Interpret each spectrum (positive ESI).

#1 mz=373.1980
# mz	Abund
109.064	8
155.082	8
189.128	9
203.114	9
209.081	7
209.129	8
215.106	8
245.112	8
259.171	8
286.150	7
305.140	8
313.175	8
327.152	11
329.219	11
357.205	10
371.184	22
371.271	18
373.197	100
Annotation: Ion formula probably C20H30NaO5+. Observed at 3.9 min.

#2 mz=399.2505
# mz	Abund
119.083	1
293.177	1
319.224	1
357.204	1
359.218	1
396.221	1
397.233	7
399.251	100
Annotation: Ion formula probably C23H36NaO4+. Observed at 4.8 min.

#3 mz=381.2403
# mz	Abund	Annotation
137.059	1
249.147	1
277.180	3
339.193	3	C20H28NaO3+ (loss of C3H6)
340.195	1
379.281	1
381.243	100	C23H34NaO3+ (precursor)
Annotation: Ion formula probably C23H34NaO3+. Another ion of the same compound would help confirm this. Confidence 0.62. Observed at 5.2 min.

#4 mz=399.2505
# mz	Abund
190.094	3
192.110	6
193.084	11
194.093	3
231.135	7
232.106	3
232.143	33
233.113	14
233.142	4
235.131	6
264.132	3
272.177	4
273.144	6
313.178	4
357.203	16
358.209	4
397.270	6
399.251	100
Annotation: The ion is C18H40O7P+. A better scan would help confirm this. Observed at 5.5 min.

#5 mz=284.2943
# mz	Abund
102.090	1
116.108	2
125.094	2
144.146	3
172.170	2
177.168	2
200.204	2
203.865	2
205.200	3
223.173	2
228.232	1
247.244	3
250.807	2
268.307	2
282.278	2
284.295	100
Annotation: The ion is C18H38NO+. A better scan would help confirm this. Observed at 5.8 min.

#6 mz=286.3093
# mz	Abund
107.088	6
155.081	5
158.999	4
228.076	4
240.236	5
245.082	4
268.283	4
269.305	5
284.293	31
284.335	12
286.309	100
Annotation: The ion is C18H40NO+. A better scan would help confirm this. Observed at 6.0 min.

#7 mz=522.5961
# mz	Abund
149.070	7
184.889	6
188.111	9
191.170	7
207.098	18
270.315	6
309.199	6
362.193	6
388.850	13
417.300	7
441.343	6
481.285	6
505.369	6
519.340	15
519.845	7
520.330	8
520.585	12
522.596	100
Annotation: Ion formula probably C36H76N+. Observed at 6.5 min.

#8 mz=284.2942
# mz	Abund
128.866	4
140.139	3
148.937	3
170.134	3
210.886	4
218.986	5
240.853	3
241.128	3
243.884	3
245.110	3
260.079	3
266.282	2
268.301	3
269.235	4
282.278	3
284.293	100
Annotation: Ion formula probably C18H38NO+. Observed at 7.1 min.

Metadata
Organism or sample type: Cyanobacteria
Mass spectrometer: maXis
Study design: A library of chromatographic fractions from cyanobacteria collections was profiled by LC-MS/MS for molecular networking and natural product discovery. Runs are plate-well fractions plus DMSO and solvent blanks; no treatment comparison is designed.
Preparation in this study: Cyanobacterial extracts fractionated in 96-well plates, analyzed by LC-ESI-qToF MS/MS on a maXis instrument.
This injection: method: LC-ESI-qToF MS/MS, maXis
Study: Cyanobacteria
